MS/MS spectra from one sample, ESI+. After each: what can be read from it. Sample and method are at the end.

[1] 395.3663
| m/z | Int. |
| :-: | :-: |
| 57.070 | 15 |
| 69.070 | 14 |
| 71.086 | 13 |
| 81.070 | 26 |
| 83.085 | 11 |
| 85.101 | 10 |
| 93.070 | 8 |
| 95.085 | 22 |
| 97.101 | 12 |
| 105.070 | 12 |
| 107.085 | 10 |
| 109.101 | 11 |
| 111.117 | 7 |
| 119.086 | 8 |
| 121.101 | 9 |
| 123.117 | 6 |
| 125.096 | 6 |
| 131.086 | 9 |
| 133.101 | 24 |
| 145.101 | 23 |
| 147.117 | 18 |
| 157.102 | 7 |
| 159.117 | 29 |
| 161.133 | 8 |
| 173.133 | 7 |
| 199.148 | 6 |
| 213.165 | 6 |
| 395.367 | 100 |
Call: C29H47+; most likely C29H50O2 as [M+H-2H2O]+. No structure assigned. RT 9.4 min.
Annotated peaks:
- 57.070 = C4H9+
- 69.070 = C5H9+
- 71.086 = C5H11+
- 81.070 = C6H9+
- 83.085 = C6H11+
- 85.101 = C6H13+
- 93.070 = C7H9+
- 95.085 = C7H11+
- 97.101 = C7H13+
- 105.070 = C8H9+
- 107.085 = C8H11+
- 109.101 = C8H13+
- 111.117 = C8H15+
- 119.086 = C9H11+
- 123.117 = C9H15+
- 131.086 = C10H11+
- 133.101 = C10H13+
- 145.101 = C11H13+
- 147.117 = C11H15+
- 157.102 = C12H13+
- 159.117 = C12H15+
- 161.133 = C12H17+
- 173.133 = C13H17+
- 199.148 = C15H19+
- 395.367 = precursor

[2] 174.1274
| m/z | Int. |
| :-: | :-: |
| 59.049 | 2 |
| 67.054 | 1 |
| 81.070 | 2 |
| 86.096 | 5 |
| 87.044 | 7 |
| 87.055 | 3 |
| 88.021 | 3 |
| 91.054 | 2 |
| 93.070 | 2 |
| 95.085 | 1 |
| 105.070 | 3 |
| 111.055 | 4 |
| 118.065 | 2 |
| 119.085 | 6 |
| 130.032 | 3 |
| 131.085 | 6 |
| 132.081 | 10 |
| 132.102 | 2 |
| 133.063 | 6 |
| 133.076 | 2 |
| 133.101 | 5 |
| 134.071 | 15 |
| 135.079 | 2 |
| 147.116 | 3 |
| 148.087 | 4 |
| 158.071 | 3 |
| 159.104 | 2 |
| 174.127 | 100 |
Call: Best ion formula, uncertain: C12H16N+. RT 9.5 min.

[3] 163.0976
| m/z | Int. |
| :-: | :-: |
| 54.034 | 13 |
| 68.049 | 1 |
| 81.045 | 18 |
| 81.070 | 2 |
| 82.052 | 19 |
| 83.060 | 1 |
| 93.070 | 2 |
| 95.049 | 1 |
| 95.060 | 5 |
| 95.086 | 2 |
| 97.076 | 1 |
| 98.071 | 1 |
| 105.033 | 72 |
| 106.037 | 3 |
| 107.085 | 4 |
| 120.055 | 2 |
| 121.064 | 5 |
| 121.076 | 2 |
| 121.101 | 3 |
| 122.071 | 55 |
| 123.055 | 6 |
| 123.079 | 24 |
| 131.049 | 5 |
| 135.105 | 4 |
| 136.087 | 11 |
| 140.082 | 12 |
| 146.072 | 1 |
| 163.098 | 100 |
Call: Composition C8H11N4+; not identified further. RT 9.5 min.
Annotated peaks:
- 54.034 = C3H4N+
- 81.045 = C4H5N2+
- 95.060 = C5H7N2+
- 122.071 = C6H8N3+
- 136.087 = C7H10N3+
- 163.098 = precursor

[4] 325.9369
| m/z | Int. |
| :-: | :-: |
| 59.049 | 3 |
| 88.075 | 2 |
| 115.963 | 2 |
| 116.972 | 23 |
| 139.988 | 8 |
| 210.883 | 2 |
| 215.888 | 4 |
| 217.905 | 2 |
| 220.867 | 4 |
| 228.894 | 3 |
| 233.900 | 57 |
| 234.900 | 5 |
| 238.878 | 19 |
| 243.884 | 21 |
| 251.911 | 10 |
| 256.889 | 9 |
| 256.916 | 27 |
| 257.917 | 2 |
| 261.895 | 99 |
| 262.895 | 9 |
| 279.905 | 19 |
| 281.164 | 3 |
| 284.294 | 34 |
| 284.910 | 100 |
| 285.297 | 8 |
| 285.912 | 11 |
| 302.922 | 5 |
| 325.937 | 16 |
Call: Reads as inorganic or metal-containing ion. RT 9.5 min.

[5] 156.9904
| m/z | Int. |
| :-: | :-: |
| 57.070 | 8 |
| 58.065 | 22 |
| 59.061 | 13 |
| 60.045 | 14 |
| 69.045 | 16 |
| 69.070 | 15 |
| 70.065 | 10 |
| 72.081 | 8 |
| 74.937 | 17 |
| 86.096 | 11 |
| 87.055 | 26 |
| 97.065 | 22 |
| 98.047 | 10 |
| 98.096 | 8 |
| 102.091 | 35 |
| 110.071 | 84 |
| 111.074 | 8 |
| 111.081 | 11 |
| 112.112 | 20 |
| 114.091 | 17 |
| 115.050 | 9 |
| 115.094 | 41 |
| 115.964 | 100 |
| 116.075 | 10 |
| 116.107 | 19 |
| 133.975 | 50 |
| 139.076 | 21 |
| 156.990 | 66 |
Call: No confident formula. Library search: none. RT 9.5 min.

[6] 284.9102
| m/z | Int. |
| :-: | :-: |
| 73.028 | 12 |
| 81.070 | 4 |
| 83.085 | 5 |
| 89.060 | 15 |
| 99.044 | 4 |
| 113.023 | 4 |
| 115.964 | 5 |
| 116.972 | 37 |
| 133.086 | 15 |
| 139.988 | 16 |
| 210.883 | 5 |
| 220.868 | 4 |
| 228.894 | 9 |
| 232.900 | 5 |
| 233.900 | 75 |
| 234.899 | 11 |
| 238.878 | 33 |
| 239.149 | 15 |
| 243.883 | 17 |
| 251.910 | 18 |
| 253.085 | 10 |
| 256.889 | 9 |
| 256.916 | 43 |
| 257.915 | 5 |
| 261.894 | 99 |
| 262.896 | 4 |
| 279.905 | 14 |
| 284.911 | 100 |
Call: Reads as inorganic or metal-containing ion. RT 9.6 min.

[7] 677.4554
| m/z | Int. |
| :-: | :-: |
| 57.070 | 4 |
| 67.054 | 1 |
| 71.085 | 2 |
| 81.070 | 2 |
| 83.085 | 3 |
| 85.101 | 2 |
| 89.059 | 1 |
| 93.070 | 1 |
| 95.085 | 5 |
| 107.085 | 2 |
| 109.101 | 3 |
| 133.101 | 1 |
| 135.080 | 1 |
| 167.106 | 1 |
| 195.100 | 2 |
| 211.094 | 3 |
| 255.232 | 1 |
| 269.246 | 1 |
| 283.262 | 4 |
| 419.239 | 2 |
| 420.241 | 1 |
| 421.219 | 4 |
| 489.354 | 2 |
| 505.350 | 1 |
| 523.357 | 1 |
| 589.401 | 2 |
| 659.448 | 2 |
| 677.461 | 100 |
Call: Low-mass fragments fit 135.080 C9H11O+, 133.101 C10H13+, 109.101 C8H13+, 107.085 C8H11+, 95.085 C7H11+, 93.070 C7H9+, 89.059 C4H9O2+, 85.101 C6H13+, 83.085 C6H11+, 81.070 C6H9+, 71.085 C5H11+, 67.054 C5H7+, 57.070 C4H9+. No confident formula. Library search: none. RT 9.6 min.

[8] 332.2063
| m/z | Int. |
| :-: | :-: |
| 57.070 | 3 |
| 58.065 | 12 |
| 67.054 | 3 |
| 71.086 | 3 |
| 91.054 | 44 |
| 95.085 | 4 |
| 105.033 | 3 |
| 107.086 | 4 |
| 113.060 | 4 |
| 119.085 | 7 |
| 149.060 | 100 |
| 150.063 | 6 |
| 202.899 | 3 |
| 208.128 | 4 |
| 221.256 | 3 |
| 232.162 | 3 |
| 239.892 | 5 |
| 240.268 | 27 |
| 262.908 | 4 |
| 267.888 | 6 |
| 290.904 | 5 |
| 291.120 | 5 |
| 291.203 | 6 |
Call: Best ion formula, uncertain: C16H30NO6+. The call may need more than this one scan. RT 9.6 min.
Annotated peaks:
- 58.065 = C3H8N+
- 91.054 = C7H7+
- 95.085 = C7H11+
- 113.060 = C6H9O2+
- 119.085 = C9H11+
- 149.060 = C9H9O2+

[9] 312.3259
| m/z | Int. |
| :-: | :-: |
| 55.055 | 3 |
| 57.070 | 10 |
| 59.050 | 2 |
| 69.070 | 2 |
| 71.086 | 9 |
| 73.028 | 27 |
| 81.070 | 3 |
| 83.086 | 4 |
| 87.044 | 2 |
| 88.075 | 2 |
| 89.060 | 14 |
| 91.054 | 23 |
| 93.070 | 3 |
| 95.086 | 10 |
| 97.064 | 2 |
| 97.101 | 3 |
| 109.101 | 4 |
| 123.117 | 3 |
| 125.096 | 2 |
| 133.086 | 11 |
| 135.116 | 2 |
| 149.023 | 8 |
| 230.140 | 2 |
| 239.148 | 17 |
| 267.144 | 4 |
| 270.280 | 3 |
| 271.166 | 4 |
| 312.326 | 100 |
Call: Composition C20H42NO+; not identified further. RT 9.6 min.

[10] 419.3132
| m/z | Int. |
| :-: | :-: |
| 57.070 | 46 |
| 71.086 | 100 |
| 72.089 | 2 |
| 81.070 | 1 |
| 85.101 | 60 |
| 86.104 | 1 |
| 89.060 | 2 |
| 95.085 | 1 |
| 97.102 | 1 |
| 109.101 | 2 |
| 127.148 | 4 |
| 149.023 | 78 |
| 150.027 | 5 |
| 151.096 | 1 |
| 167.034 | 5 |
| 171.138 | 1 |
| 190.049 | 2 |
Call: C26H43O4+; most likely C26H42O4 as [M+H]+. No structure assigned. Class: Benzene and substituted derivatives. RT 9.6 min.
Annotated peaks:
- 57.070 = C4H9+
- 71.086 = C5H11+
- 85.101 = C6H13+
- 127.148 = C9H19+
- 149.023 = C8H5O3+
- 167.034 = C8H7O4+
Structure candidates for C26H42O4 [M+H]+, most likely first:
- Diisononyl phthalate, CC(C)CCCCCCOC(=O)c1ccccc1C(=O)OCCCCCCC(C)C, p=0.30
- Bis(3,5,5-trimethylhexyl) phthalate, CC(CCOC(=O)c1ccccc1C(=O)OCCC(C)CC(C)(C)C)CC(C)(C)C, p=0.05
- bis(2,4-dimethylheptyl) benzene-1,2-dicarboxylate, CCCC(C)CC(C)COC(=O)c1ccccc1C(=O)OCC(C)CC(C)CCC, p=0.03
- something else, p=0.62

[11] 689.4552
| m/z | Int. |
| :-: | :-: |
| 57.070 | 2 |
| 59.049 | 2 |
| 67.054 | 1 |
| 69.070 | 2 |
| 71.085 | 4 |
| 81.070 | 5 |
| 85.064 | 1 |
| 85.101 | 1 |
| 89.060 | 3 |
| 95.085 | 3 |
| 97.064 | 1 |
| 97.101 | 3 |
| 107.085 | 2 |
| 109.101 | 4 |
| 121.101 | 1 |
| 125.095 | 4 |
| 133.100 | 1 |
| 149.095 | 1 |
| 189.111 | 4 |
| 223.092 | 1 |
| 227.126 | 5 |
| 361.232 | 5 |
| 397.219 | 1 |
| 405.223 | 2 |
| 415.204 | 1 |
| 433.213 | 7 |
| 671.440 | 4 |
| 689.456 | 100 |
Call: Low-mass fragments fit 133.100 C10H13+, 109.101 C8H13+, 107.085 C8H11+, 97.101 C7H13+, 97.064 C6H9O+, 95.085 C7H11+, 89.060 C4H9O2+, 85.101 C6H13+, 85.064 C5H9O+, 81.070 C6H9+, 71.085 C5H11+, 69.070 C5H9+, 67.054 C5H7+, 59.049 C3H7O+, 57.070 C4H9+. No confident formula. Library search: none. RT 9.6 min.

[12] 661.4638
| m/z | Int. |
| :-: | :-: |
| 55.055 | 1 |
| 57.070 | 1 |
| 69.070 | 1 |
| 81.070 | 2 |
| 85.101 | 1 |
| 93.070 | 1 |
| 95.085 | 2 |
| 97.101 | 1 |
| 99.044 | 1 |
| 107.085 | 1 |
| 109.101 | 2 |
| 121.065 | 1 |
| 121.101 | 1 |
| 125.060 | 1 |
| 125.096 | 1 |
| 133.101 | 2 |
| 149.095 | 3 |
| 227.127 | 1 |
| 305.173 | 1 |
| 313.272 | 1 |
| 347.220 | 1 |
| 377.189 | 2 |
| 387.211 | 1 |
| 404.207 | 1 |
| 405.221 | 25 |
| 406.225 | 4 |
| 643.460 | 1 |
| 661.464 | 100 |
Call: Best ion formula, uncertain: C37H66NaO8+. RT 9.7 min.

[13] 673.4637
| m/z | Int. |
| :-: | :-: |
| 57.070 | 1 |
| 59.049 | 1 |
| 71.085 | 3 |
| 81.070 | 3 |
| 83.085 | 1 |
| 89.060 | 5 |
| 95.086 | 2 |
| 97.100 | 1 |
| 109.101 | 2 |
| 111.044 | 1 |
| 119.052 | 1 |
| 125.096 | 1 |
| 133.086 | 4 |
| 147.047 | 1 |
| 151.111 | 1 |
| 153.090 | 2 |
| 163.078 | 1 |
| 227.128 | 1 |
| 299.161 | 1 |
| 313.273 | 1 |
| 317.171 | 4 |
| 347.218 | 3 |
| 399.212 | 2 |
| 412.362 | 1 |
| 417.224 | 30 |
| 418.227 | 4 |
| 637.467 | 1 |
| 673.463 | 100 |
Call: C38H66NaO8+; most likely C38H66O8 as [M+Na]+. No structure assigned. Another ion of the same compound would help confirm this. RT 9.7 min.
Annotated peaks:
- 71.085 = C5H11+
- 81.070 = C6H9+
- 83.085 = C6H11+
- 95.086 = C7H11+
- 109.101 = C8H13+
- 151.111 = C10H15O+
- 153.090 = C9H13O2+
- 227.128 = C12H19O4+
- 317.171 = C17H26NaO4+
- 347.218 = C19H32NaO4+
- 417.224 = C22H34NaO6+
- 637.467 = C37H65O8+
- 673.463 = precursor

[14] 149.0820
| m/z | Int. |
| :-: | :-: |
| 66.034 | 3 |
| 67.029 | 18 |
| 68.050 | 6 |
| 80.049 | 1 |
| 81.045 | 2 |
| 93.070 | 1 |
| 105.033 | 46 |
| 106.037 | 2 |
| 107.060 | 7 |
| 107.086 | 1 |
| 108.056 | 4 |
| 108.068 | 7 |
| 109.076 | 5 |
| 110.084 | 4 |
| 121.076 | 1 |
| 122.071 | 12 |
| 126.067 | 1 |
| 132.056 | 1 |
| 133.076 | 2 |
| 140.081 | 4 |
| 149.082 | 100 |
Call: C7H9N4+; most likely C7H8N4 as [M+H]+. No structure assigned. RT 9.7 min.
Annotated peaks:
- 66.034 = C4H4N+
- 67.029 = C3H3N2+
- 68.050 = C4H6N+
- 81.045 = C4H5N2+
- 107.060 = C6H7N2+
- 108.056 = C5H6N3+
- 108.068 = C6H8N2+•
- 109.076 = C6H9N2+
- 122.071 = C6H8N3+
- 149.082 = precursor
Structure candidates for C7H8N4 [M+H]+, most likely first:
- (4,6-Dimethylpyrimidin-2-yl)cyanamide, Cc1cc(C)nc(NC#N)n1, p=0.17
- (2,6-dimethylpyrimidin-4-yl)cyanamide, Cc1cc(NC#N)nc(C)n1, p=0.10
- 5,7-dimethyl-[1,2,4]triazolo[1,5-a]pyrimidine, Cc1cc(C)n2ncnc2n1, p=0.06
- something else, p=0.67

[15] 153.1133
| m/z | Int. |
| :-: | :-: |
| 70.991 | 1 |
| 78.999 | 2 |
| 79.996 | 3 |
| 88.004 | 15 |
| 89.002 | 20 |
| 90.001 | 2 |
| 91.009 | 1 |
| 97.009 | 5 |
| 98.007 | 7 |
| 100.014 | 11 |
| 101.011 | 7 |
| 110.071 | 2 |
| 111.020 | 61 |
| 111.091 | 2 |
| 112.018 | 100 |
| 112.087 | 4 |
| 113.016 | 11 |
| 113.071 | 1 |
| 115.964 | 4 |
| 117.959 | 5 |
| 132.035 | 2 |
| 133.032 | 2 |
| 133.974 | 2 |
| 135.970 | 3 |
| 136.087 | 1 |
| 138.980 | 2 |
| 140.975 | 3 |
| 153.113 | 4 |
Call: Composition C7H13N4+; not identified further. A better scan would help confirm this. Some main peaks are unassigned, so the spectrum may be mixed. RT 9.8 min.

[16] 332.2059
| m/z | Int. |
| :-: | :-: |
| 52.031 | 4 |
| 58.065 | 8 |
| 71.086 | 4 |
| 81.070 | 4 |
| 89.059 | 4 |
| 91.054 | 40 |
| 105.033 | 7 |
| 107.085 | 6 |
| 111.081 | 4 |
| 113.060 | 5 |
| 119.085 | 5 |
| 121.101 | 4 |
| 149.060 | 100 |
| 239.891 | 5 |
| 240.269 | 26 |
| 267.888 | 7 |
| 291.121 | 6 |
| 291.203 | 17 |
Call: Best ion formula, uncertain: C16H30NO6+. The call may need more than this one scan. RT 9.8 min.
Annotated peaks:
- 58.065 = C3H8N+
- 71.086 = C5H11+
- 81.070 = C6H9+
- 91.054 = C7H7+
- 105.033 = C7H5O+
- 107.085 = C8H11+
- 113.060 = C6H9O2+
- 119.085 = C9H11+
- 149.060 = C9H9O2+

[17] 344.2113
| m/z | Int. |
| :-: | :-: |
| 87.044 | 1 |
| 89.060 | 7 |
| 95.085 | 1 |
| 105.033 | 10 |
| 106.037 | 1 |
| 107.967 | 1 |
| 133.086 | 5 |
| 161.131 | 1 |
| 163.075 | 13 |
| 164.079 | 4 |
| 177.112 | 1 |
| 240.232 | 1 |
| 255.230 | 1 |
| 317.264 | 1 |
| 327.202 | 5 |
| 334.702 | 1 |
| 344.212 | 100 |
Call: Low-mass fragments fit 133.086 C6H13O3+, 95.085 C7H11+, 89.060 C4H9O2+, 87.044 C4H7O2+. No confident formula. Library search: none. RT 9.8 min.

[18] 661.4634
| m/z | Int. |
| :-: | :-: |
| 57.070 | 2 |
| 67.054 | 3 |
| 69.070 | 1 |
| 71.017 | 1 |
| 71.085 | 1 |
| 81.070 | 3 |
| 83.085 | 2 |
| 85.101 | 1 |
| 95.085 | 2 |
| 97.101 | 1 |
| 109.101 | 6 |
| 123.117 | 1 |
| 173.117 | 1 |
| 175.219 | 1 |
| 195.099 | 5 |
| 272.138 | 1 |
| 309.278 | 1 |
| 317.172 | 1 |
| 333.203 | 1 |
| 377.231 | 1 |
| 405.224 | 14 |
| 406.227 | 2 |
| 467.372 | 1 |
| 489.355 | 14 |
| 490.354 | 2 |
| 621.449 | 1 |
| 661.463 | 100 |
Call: Best ion formula, uncertain: C37H66NaO8+. RT 9.9 min.
Annotated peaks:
- 57.070 = C4H9+
- 67.054 = C5H7+
- 69.070 = C5H9+
- 71.085 = C5H11+
- 81.070 = C6H9+
- 83.085 = C6H11+
- 85.101 = C6H13+
- 95.085 = C7H11+
- 97.101 = C7H13+
- 109.101 = C8H13+
- 123.117 = C9H15+
- 173.117 = C9H17O3+
- 195.099 = C9H16NaO3+
- 309.278 = C20H37O2+
- 317.172 = C17H26NaO4+
- 333.203 = C18H30NaO4+
- 377.231 = C22H33O5+
- 405.224 = C21H34NaO6+
- 467.372 = C28H51O5+
- 489.355 = C28H50NaO5+
- 661.463 = precursor

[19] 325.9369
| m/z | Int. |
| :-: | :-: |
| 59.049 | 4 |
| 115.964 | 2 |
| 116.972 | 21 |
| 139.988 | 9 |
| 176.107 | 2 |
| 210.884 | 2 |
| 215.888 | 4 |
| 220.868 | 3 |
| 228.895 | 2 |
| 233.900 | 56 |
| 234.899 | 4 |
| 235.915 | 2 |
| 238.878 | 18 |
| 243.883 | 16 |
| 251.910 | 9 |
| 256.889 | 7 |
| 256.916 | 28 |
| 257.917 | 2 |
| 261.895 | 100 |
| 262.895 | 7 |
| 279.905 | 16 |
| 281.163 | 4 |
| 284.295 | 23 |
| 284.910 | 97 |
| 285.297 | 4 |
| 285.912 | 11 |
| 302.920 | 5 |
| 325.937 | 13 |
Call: Reads as inorganic or metal-containing ion. RT 9.9 min.

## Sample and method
Acquired on: Q Exactive
Method: C18 positive ESI Q Exactive Plus
Run type: blank
Data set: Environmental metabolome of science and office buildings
Keywords: built environment
